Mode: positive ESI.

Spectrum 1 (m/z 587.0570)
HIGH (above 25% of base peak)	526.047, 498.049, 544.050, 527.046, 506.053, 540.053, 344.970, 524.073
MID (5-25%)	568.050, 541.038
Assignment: Mass differences fit HNCO to 544.050. Elutes at 128 s.

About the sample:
Sample origin: Lecanicillium psalliotae
Mass spectrometer: Xevo TQ MS
Study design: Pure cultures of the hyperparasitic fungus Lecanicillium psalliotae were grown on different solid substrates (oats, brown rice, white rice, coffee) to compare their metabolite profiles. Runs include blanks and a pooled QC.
Run details: medium: oats; strain: H35
Dataset: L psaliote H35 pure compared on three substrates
Keywords: Hyperparasite fungi
